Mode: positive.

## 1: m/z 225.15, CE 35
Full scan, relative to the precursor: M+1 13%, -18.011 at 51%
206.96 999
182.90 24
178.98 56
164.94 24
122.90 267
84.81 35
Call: Ion formula probably C13H21O3+. The call may need more than this one scan. It comes off at 702 s.

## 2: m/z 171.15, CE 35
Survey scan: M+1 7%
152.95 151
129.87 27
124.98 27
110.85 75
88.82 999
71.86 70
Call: Ion formula probably C9H19N2O+. The call may need more than this one scan. It comes off at 705 s.

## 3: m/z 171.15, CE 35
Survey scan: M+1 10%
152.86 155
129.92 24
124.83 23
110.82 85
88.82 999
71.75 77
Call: Ion formula probably C9H19N2O+. The call may need more than this one scan. It comes off at 707 s.

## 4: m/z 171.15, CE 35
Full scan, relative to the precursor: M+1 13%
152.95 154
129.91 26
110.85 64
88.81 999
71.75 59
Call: Ion formula probably C9H19N2O+. The call may need more than this one scan. It comes off at 709 s.

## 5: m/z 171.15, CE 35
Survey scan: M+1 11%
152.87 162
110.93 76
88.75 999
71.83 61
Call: Ion formula probably C9H19N2O+. The call may need more than this one scan. It comes off at 711 s.

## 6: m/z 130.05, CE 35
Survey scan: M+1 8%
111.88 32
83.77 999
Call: Ion formula probably C5H8NO3+. The call may need more than this one scan. It comes off at 712 s.

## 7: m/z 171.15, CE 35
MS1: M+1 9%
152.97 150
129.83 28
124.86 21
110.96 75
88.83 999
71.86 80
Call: Ion formula probably C9H19N2O+. The call may need more than this one scan. It comes off at 712 s.

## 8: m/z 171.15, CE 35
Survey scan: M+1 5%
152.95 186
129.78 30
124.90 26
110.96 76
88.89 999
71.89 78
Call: Ion formula probably C9H19N2O+. The call may need more than this one scan. It comes off at 715 s.

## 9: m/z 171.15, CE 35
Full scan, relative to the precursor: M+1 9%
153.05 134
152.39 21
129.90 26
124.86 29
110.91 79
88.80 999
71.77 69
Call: Ion formula probably C9H19N2O+. The call may need more than this one scan. It comes off at 717 s.

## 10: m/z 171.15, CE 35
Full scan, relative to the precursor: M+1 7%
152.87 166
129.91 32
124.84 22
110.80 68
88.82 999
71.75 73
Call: Ion formula probably C9H19N2O+. The call may need more than this one scan. It comes off at 718 s.

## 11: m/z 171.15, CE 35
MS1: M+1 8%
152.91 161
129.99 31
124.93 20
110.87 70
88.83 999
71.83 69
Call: Ion formula probably C9H19N2O+. The call may need more than this one scan. It comes off at 720 s.

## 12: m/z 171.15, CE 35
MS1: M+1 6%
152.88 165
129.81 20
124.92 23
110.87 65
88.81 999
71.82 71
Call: Ion formula probably C9H19N2O+. The call may need more than this one scan. It comes off at 722 s.

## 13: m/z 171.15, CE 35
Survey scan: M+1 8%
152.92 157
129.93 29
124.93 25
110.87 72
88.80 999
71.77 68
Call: Ion formula probably C9H19N2O+. The call may need more than this one scan. It comes off at 724 s.

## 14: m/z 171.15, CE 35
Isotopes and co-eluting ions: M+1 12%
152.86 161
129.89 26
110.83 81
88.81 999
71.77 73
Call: Ion formula probably C9H19N2O+. The call may need more than this one scan. It comes off at 726 s.

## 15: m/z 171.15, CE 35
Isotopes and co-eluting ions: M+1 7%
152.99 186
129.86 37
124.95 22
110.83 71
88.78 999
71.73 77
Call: Ion formula probably C9H19N2O+. The call may need more than this one scan. It comes off at 727 s.

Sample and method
Species named by the depositors: Solanum lycopersicum
Acquired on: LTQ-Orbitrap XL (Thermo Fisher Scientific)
Sample metadata: tissue: fruit; organism: Solanum lycopersicum; dev stage: stage 3 fruit; isolate: KTP001
Dataset: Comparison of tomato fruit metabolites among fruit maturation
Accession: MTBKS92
